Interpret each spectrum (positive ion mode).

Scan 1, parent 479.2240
317.1010=4 299.0912=11(C17H15O5+) 284.1075=18 283.1047=100 281.0805=12(C17H13O4+) 235.0752=3 219.1101=3 84.9591=8
Result: [M+Na]+ of C24H32N4O5; a weak lead is Mabetailiamide, CC(C)C1NC(=O)C2CCCN2C(=O)C(Cc2ccc(O)cc2)NC(=O)C2CCCN2C1=O or something close to it. Class: Carboxylic acids and derivatives. Another ion of the same compound would help confirm this. Estimated probability 0.51. Retention 1.9 min.

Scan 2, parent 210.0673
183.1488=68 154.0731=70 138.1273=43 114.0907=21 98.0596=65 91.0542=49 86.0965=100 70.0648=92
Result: Low-mass fragments fit 91.0542 C7H7+, 70.0648 C4H8N+. Possible markers: 91.0542 (benzyl or tropylium), 70.0648 (proline immonium). Formula: undetermined. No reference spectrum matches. Retention 4.5 min.

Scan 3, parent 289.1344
289.1343=100(C19H17N2O+ precursor) 275.1141=7 274.1110=16(C18H14N2O+•) 261.0999=5 246.1170=6 245.1075=7(C17H13N2+) 174.1478=4 123.0668=4(C7H9NO+•) 86.0963=4
Result: Likely formula C19H16N2O ([M+H]+, ion C19H17N2O+). A better scan would help confirm this. Estimated probability 0.78. Retention 7.0 min.

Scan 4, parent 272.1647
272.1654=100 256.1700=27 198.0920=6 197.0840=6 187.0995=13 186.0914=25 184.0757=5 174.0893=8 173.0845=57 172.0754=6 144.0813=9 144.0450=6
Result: Likely formula C17H21NO2 ([M+H]+, ion C17H22NO2+). Retention 7.4 min.

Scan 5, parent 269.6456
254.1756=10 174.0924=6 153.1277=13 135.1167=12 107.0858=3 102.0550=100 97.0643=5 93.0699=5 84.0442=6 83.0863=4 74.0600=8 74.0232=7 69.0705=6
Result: Low-mass fragments fit 69.0705 C5H9+. Formula: undetermined. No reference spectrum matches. Retention 7.7 min.

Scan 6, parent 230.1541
230.1537=100(C15H20NO+ precursor) 187.0982=2 186.0914=4(C12H12NO+) 174.0874=6 173.0835=55(C11H11NO+•) 172.0757=2 160.0756=1 159.0673=1 158.0604=1 156.0803=1 145.0871=3 144.0808=10(C10H10N+) 130.0653=2
Result: [M+H]+ of C15H19NO; best candidate, uncertain: 3-Methyl-2-pentyl-1H-quinolin-4-one, CCCCCc1[nH]c2ccccc2c(=O)c1C. Class: Quinolines and derivatives. Estimated probability 0.62. Retention 7.8 min.
Ranked candidates for C15H19NO [M+H]+: 0.62 3-Methyl-2-pentyl-1H-quinolin-4-one, CCCCCc1[nH]c2ccccc2c(=O)c1C; 0.04 1-Methyl-2-pentyl-4(1H)-quinolinone, CCCCCc1cc(=O)c2ccccc2n1C; 0.04 2-methyl-3-pentyl-1H-quinolin-4-one, CCCCCc1c(C)[nH]c2ccccc2c1=O; 0.30 other

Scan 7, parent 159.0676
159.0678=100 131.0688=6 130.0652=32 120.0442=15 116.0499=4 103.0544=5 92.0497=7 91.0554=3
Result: Low-mass fragments fit 130.0652 C9H8N+, 116.0499 C8H6N+, 103.0544 C8H7+, 92.0497 C6H6N+. Possible markers: 130.0652 (indole methylene). Formula: undetermined. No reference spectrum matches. Retention 8.5 min.

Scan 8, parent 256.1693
256.1701=100(C17H22NO+ precursor) 212.1073=4(C14H14NO+) 211.9903=4 210.9833=2 200.1067=3(C13H14NO+) 199.0969=3 198.0921=15 186.0911=9(C12H12NO+) 185.0799=3 184.0763=17(C12H10NO+) 183.9738=4 177.0207=3 176.0145=4 174.0882=11 173.0842=75(C11H11NO+•) 172.0763=5(C11H10NO+) 166.0068=6 150.0109=2 144.0812=13(C10H10N+) 133.0520=3 130.0656=3(C9H8N+) 118.0669=3 104.0497=2
Result: Composition C17H22NO+; not identified further. Class: Quinolines and derivatives. A better scan would help confirm this. Estimated probability 0.98. Retention 10.3 min.

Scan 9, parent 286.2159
286.2163=100(C19H28NO+ precursor) 284.2013=72 269.2094=4 268.2065=22(C19H26N+) 228.1749=5(C16H22N+) 198.0907=7 186.0907=7(C12H12NO+) 184.1122=5(C13H14N+) 184.0741=6 182.0966=6 174.0891=15 173.0832=48(C11H11NO+•) 170.0958=7(C12H12N+) 168.0799=5 161.0813=6 160.0755=31(C10H10NO+) 146.0606=7(C9H8NO+) 144.0804=18(C10H10N+) 132.0806=7(C9H10N+) 130.0653=18(C9H8N+) 121.0468=5 120.0441=74(C7H6NO+) 106.0648=12(C7H8N+) 95.0849=4(C7H11+) 92.0496=10(C6H6N+)
Result: Likely formula C19H27NO ([M+H]+, ion C19H28NO+). Estimated probability 0.75. Retention 13.3 min.
Ranked candidates for C19H27NO [M+H]+: 0.08 CCCCCCCCCC1=Nc2ccccc2C(=O)C1C (in silico); 0.03 CCCCCCCCCC1=CCC(=O)c2ccccc2N1 (in silico); 0.03 CCCCCCCCCCC1=Nc2ccccc2C(=O)C1 (in silico); 0.86 other

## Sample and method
Organism or sample type: Burkholderia
Instrument: impact
Sample metadata: medium: LB; time: 24 h; extract: ethyl acetate
Dataset: Burkholderia trimethoprim LB
Repository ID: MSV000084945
